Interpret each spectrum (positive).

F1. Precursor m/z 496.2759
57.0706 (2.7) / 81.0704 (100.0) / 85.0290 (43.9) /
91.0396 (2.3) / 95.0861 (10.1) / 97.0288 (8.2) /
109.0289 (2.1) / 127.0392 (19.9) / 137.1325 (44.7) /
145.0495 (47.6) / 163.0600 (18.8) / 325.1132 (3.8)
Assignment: [M+NH4]+ of C22H38O11; a weak lead is Jasminoside N, CC(C)=CCCC(C)=CCOC1OC(COC2OC(CO)C(O)C(O)C2O)C(O)C(O)C1O or something close to it. Class: Prenol lipids. RT 307 s.
Structure candidates for C22H38O11 [M+NH4]+, most likely first: 12% Jasminoside N, CC(C)=CCCC(C)=CCOC1OC(COC2OC(CO)C(O)C(O)C2O)C(O)C(O)C1O; 9% C=CC(C)(CCC=C(C)C)OC1OC(CO)C(OC2OC(CO)C(O)C(O)C2O)C(O)C1O; 6% CC(C)=CCCC(C)=CCOC1OC(CO)C(OC2OC(CO)C(O)C(O)C2O)C(O)C1O; 3% C=CC(C)(CCC=C(C)C)OC1OC(COC2OC(CO)C(O)C(O)C2O)C(O)C(O)C1O (in silico); 70% other
Fragment ions: 163.0600 = C6H11O5+; 145.0495 = C6H9O4+; 137.1325 = C10H17+; 127.0392 = C6H7O3+; 97.0288 = C5H5O2+; 95.0861 = C7H11+; 85.0290 = C4H5O2+; 81.0704 = C6H9+

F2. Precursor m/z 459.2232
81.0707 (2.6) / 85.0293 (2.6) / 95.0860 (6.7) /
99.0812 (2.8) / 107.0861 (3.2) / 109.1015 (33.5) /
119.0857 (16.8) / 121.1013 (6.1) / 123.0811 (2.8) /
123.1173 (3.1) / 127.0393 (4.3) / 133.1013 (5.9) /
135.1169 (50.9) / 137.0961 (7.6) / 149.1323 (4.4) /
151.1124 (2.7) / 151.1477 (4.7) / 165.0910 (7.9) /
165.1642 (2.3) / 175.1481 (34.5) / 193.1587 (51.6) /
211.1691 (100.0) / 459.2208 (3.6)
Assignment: [M+H]+ of C22H34O10; a weak lead is CC1=CC(=O)CC(C)(C)C1CCC(C)OC1OC(COC(=O)CC(=O)O)C(O)C(O)C1O or something close to it. RT 312 s.
Structure candidates for C22H34O10 [M+H]+, most likely first: 70% CC1=CC(=O)CC(C)(C)C1CCC(C)OC1OC(COC(=O)CC(=O)O)C(O)C(O)C1O; 30% other
Fragment ions: 459.2208 = C22H35O10+ precursor; 211.1691 = C13H23O2+; 193.1587 = C13H21O+; 175.1481 = C13H19+; 165.0910 = C10H13O2+; 151.1477 = C11H19+; 149.1323 = C11H17+; 137.0961 = C9H13O+; 135.1169 = C10H15+; 133.1013 = C10H13+; 127.0393 = C6H7O3+; 121.1013 = C9H13+; 119.0857 = C9H11+; 109.1015 = C8H13+; 95.0860 = C7H11+

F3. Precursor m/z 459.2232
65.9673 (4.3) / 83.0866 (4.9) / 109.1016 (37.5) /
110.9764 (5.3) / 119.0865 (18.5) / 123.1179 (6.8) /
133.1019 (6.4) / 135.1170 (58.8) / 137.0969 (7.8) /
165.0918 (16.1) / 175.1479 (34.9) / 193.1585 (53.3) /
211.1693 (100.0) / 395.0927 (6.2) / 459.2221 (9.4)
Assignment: [M+H]+ of C22H34O10; a weak lead is CC1=CC(=O)CC(C)(C)C1CCC(C)OC1OC(COC(=O)CC(=O)O)C(O)C(O)C1O or something close to it. RT 313 s.
Structure candidates for C22H34O10 [M+H]+, most likely first: 68% CC1=CC(=O)CC(C)(C)C1CCC(C)OC1OC(COC(=O)CC(=O)O)C(O)C(O)C1O; 32% other
Fragment ions: 459.2221 = C22H35O10+ precursor; 211.1693 = C13H23O2+; 193.1585 = C13H21O+; 175.1479 = C13H19+; 165.0918 = C10H13O2+; 137.0969 = C9H13O+; 135.1170 = C10H15+; 133.1019 = C10H13+; 123.1179 = C9H15+; 119.0865 = C9H11+; 109.1016 = C8H13+

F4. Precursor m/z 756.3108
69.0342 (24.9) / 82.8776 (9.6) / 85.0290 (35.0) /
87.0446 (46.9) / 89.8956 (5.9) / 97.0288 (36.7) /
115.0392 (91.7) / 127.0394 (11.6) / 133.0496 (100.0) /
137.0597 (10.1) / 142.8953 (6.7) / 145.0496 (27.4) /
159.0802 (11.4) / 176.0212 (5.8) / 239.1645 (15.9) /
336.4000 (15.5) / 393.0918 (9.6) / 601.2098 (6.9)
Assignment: Tentative composition C35H50NO17+. A better scan would help confirm this. RT 314 s.
Fragment ions: 239.1645 = C14H23O3+; 159.0802 = C11H11O+; 145.0496 = C6H9O4+; 137.0597 = C8H9O2+; 133.0496 = C5H9O4+; 127.0394 = C6H7O3+; 115.0392 = C5H7O3+; 97.0288 = C5H5O2+; 87.0446 = C4H7O2+; 85.0290 = C4H5O2+; 69.0342 = C4H5O+

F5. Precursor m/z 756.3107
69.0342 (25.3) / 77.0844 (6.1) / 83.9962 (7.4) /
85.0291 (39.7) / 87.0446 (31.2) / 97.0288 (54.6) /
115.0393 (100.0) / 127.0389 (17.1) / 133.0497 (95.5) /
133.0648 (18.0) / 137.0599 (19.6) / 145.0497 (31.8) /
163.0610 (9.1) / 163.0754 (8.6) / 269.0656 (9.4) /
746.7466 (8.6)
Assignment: Tentative composition C35H50NO17+. A better scan would help confirm this. RT 315 s.
Fragment ions: 269.0656 = C12H13O7+; 163.0754 = C10H11O2+; 163.0610 = C6H11O5+; 145.0497 = C6H9O4+; 137.0599 = C8H9O2+; 133.0648 = C9H9O+; 133.0497 = C5H9O4+; 127.0389 = C6H7O3+; 115.0393 = C5H7O3+; 97.0288 = C5H5O2+; 87.0446 = C4H7O2+; 85.0291 = C4H5O2+; 69.0342 = C4H5O+

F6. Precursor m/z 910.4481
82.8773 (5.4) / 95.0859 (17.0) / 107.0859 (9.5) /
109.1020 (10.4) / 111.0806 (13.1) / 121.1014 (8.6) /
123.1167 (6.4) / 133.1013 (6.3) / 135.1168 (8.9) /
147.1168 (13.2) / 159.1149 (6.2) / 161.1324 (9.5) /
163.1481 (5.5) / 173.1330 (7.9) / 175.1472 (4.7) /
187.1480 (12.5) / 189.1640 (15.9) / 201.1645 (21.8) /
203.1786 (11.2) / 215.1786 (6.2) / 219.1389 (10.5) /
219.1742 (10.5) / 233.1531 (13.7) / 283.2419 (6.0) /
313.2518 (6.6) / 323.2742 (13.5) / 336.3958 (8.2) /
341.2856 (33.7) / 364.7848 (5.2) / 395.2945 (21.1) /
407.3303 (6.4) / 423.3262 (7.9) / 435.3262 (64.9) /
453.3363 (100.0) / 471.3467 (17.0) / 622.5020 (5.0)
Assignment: Ion C42H72NO18S+, likely [M+NH4]+ of C42H68O18S; structure open. RT 316 s.
Fragment ions: 471.3467 = C30H47O4+; 453.3363 = C30H45O3+; 435.3262 = C30H43O2+; 423.3262 = C29H43O2+; 407.3303 = C29H43O+; 395.2945 = C27H39O2+; 341.2856 = C24H37O+; 323.2742 = C24H35+; 313.2518 = C22H33O+; 283.2419 = C21H31+; 233.1531 = C15H21O2+; 219.1742 = C15H23O+; 219.1389 = C14H19O2+; 215.1786 = C16H23+; 203.1786 = C15H23+; 201.1645 = C15H21+; 189.1640 = C14H21+; 187.1480 = C14H19+; 173.1330 = C13H17+; 163.1481 = C12H19+; 161.1324 = C12H17+; 147.1168 = C11H15+; 135.1168 = C10H15+; 133.1013 = C10H13+; 123.1167 = C9H15+; 121.1014 = C9H13+; 111.0806 = C7H11O+; 109.1020 = C8H13+; 107.0859 = C8H11+; 95.0859 = C7H11+

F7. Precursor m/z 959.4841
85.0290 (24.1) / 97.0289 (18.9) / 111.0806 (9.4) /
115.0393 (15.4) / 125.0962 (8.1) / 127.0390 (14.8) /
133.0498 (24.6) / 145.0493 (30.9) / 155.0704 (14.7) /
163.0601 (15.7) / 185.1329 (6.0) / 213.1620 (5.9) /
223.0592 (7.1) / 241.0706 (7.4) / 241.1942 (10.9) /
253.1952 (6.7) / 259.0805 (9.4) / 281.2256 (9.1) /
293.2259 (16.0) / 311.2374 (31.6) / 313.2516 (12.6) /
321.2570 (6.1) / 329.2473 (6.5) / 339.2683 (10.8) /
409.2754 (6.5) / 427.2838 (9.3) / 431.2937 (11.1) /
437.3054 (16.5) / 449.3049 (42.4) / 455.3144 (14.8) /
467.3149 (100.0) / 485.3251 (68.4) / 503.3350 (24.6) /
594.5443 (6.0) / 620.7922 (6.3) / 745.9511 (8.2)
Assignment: Ion C47H75O20+, likely [M+H]+ of C47H74O20; structure open. RT 340 s.
Fragment ions: 503.3350 = C30H47O6+; 485.3251 = C30H45O5+; 467.3149 = C30H43O4+; 455.3144 = C29H43O4+; 449.3049 = C30H41O3+; 437.3054 = C29H41O3+; 431.2937 = C30H39O2+; 427.2838 = C27H39O4+; 409.2754 = C27H37O3+; 339.2683 = C24H35O+; 329.2473 = C22H33O2+; 321.2570 = C24H33+; 313.2516 = C22H33O+; 311.2374 = C22H31O+; 293.2259 = C22H29+; 281.2256 = C21H29+; 259.0805 = C11H15O7+; 253.1952 = C19H25+; 241.1942 = C18H25+; 241.0706 = C11H13O6+; 223.0592 = C11H11O5+; 185.1329 = C14H17+; 163.0601 = C6H11O5+; 155.0704 = C8H11O3+; 145.0493 = C6H9O4+; 133.0498 = C5H9O4+; 127.0390 = C6H7O3+; 125.0962 = C8H13O+; 115.0393 = C5H7O3+; 111.0806 = C7H11O+; 97.0289 = C5H5O2+; 85.0290 = C4H5O2+

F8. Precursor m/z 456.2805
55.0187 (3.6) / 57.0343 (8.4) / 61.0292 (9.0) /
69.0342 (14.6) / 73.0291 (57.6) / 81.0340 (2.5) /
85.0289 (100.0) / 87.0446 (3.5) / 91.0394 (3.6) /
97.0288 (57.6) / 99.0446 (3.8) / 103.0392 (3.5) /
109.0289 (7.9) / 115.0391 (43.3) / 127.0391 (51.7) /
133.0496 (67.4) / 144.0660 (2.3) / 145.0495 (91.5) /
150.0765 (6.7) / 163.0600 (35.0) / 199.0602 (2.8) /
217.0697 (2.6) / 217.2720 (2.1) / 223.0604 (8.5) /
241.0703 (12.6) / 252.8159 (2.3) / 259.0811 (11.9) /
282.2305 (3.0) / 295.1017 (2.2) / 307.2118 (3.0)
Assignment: [M+NH4]+ of C20H38O10; a weak lead is CCCCCCCCOC1OC(COC2OC(C)C(O)C(O)C2O)C(O)C(O)C1O or something close to it. Class: Fatty Acyls. RT 345 s.
Fragment ions: 241.0703 = C11H13O6+; 223.0604 = C11H11O5+; 163.0600 = C6H11O5+; 150.0765 = C5H12NO4+; 145.0495 = C6H9O4+; 133.0496 = C5H9O4+; 127.0391 = C6H7O3+; 115.0391 = C5H7O3+; 109.0289 = C6H5O2+; 97.0288 = C5H5O2+; 85.0289 = C4H5O2+; 73.0291 = C3H5O2+; 69.0342 = C4H5O+; 61.0292 = C2H5O2+; 57.0343 = C3H5O+

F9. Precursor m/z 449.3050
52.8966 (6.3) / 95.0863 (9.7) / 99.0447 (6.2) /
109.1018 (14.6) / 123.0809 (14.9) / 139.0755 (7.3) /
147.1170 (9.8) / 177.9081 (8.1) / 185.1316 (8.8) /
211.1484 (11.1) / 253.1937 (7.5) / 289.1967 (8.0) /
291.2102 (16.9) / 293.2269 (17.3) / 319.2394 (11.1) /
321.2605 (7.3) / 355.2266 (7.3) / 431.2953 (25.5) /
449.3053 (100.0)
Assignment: Tentative composition C30H41O3+. RT 346 s.
Structure candidates, most likely first: 10% Pseudolarolide B, CC1=CC2(CC(C)C3C(CC4(C)C5CCC6C(C)(C)C(=O)CCC67CC57CCC34C)O2)OC1=O as [M+H-H2O]+; 4% C=C(O)C1(C)CCC2(C)CCC3(C)C4=CC=C5C(=CC(=O)C(O)=C5C)C4(C)CCC3(C)C2C1 as [M+H]+; 86% other
Fragment ions: 449.3053 = C30H41O3+ precursor; 431.2953 = C30H39O2+ loss of H2O; 355.2266 = C23H31O3+ loss of C7H10; 293.2269 = C22H29+; 291.2102 = C22H27+; 289.1967 = C22H25+; 211.1484 = C16H19+; 147.1170 = C11H15+; 139.0755 = C8H11O2+; 123.0809 = C8H11O+; 109.1018 = C8H13+; 99.0447 = C5H7O2+; 95.0863 = C7H11+

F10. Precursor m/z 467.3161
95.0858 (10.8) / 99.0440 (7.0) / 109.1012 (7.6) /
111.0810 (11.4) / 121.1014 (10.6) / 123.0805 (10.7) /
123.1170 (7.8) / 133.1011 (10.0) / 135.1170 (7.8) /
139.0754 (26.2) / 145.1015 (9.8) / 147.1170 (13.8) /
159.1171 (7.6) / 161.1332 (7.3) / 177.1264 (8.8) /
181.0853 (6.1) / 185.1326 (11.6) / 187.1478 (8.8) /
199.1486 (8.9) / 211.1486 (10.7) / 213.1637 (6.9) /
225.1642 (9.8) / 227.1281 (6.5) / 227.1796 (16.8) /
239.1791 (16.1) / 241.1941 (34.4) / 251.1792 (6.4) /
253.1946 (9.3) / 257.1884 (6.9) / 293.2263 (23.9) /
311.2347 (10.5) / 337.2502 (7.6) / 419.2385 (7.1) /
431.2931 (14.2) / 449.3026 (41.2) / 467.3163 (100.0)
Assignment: Composition C30H43O4+; not identified further. RT 348 s.
Fragment ions: 467.3163 = C30H43O4+ precursor; 431.2931 = C30H39O2+ loss of 2 H2O; 293.2263 = C22H29+; 253.1946 = C19H25+; 251.1792 = C19H23+; 241.1941 = C18H25+; 239.1791 = C18H23+; 227.1796 = C17H23+; 227.1281 = C12H19O4+; 225.1642 = C17H21+; 213.1637 = C16H21+; 211.1486 = C16H19+; 199.1486 = C15H19+; 187.1478 = C14H19+; 185.1326 = C14H17+; 181.0853 = C10H13O3+; 161.1332 = C12H17+; 159.1171 = C12H15+; 147.1170 = C11H15+; 145.1015 = C11H13+; 139.0754 = C8H11O2+; 135.1170 = C10H15+; 133.1011 = C10H13+; 123.1170 = C9H15+; 123.0805 = C8H11O+; 121.1014 = C9H13+; 111.0810 = C7H11O+; 109.1012 = C8H13+; 99.0440 = C5H7O2+; 95.0858 = C7H11+

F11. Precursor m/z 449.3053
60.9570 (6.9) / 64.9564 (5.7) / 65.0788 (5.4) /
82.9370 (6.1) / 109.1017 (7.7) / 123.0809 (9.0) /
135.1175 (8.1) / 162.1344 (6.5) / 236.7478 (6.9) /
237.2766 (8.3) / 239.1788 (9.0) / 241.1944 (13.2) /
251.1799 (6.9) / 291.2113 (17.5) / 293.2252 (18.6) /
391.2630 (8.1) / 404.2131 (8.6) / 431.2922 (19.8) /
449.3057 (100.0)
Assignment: Tentative composition C30H41O3+. RT 348 s.
Fragment ions: 449.3057 = C30H41O3+ precursor; 391.2630 = C27H35O2+ loss of C3H6O; 293.2252 = C22H29+; 291.2113 = C22H27+; 251.1799 = C19H23+; 241.1944 = C18H25+; 239.1788 = C18H23+; 135.1175 = C10H15+; 123.0809 = C8H11O+; 109.1017 = C8H13+

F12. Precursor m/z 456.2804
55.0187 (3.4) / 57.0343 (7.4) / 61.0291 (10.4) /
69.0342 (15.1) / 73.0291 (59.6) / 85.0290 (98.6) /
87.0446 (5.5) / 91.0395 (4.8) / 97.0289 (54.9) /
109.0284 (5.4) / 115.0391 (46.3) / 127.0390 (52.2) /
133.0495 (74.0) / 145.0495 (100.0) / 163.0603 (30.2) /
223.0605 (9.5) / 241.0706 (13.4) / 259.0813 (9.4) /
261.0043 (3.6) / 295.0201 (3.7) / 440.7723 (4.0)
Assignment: [M+NH4]+ of C20H38O10; a weak lead is CCCCCCCCOC1OC(COC2OC(C)C(O)C(O)C2O)C(O)C(O)C1O or something close to it. Class: Fatty Acyls. RT 355 s.
Fragment ions: 241.0706 = C11H13O6+; 223.0605 = C11H11O5+; 163.0603 = C6H11O5+; 145.0495 = C6H9O4+; 133.0495 = C5H9O4+; 127.0390 = C6H7O3+; 115.0391 = C5H7O3+; 109.0284 = C6H5O2+; 97.0289 = C5H5O2+; 91.0395 = C3H7O3+; 87.0446 = C4H7O2+; 85.0290 = C4H5O2+; 73.0291 = C3H5O2+; 69.0342 = C4H5O+; 61.0291 = C2H5O2+; 57.0343 = C3H5O+

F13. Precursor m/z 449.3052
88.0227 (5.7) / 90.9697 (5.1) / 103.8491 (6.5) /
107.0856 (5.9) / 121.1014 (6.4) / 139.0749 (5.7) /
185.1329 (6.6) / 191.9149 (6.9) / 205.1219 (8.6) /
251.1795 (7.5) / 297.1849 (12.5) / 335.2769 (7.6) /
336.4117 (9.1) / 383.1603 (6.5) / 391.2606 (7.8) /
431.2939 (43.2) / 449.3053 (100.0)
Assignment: Tentative composition C30H41O3+. RT 355 s.
Fragment ions: 449.3053 = C30H41O3+ precursor; 431.2939 = C30H39O2+ loss of H2O; 297.1849 = C20H25O2+; 251.1795 = C19H23+; 205.1219 = C13H17O2+; 185.1329 = C14H17+; 139.0749 = C8H11O2+; 121.1014 = C9H13+; 107.0856 = C8H11+

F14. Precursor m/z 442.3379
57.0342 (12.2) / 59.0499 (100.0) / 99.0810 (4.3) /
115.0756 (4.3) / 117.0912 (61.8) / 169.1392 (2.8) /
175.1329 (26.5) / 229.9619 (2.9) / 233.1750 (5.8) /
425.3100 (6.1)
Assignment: Likely PPG (7), CC(O)COC(C)COC(C)COC(C)COC(C)COC(C)COC(C)CO (C21H44O8, [M+NH4]+). RT 367 s.
Structure candidates for C21H44O8 [M+NH4]+, most likely first: 86% PPG (7), CC(O)COC(C)COC(C)COC(C)COC(C)COC(C)COC(C)CO; 3% CC(O)COCC(C)OCC(C)OCC(C)OCC(C)OCC(C)OCC(C)O; 11% other
Fragment ions: 425.3100 = C21H45O8+ loss of NH3; 233.1750 = C12H25O4+; 175.1329 = C9H19O3+; 117.0912 = C6H13O2+; 115.0756 = C6H11O2+; 99.0810 = C6H11O+; 59.0499 = C3H7O+; 57.0342 = C3H5O+

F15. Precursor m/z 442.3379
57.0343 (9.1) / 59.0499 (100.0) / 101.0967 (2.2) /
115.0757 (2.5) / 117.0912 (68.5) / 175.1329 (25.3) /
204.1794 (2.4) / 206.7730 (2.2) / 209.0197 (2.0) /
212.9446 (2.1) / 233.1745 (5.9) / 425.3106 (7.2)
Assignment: Likely PPG (7), CC(O)COC(C)COC(C)COC(C)COC(C)COC(C)COC(C)CO (C21H44O8, [M+NH4]+). RT 368 s.
Structure candidates for C21H44O8 [M+NH4]+, most likely first: 86% PPG (7), CC(O)COC(C)COC(C)COC(C)COC(C)COC(C)COC(C)CO; 3% CC(O)COCC(C)OCC(C)OCC(C)OCC(C)OCC(C)OCC(C)O; 11% other
Fragment ions: 425.3106 = C21H45O8+ loss of NH3; 233.1745 = C12H25O4+; 175.1329 = C9H19O3+; 117.0912 = C6H13O2+; 59.0499 = C3H7O+; 57.0343 = C3H5O+

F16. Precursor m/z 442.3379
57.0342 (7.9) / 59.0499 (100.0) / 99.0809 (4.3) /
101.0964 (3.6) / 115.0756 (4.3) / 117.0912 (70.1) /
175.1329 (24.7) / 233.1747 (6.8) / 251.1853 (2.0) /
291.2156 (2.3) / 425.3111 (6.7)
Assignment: Likely PPG (7), CC(O)COC(C)COC(C)COC(C)COC(C)COC(C)COC(C)CO (C21H44O8, [M+NH4]+). RT 368 s.
Structure candidates for C21H44O8 [M+NH4]+, most likely first: 86% PPG (7), CC(O)COC(C)COC(C)COC(C)COC(C)COC(C)COC(C)CO; 3% CC(O)COCC(C)OCC(C)OCC(C)OCC(C)OCC(C)OCC(C)O; 11% other
Fragment ions: 425.3111 = C21H45O8+ loss of NH3; 233.1747 = C12H25O4+; 175.1329 = C9H19O3+; 117.0912 = C6H13O2+; 115.0756 = C6H11O2+; 99.0809 = C6H11O+; 59.0499 = C3H7O+; 57.0342 = C3H5O+

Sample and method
Sample origin: Drimia
Mass spectrometer: Orbitrap Fusion
Run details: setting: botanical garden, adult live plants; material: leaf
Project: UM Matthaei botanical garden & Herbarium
Keywords: Plant peptides
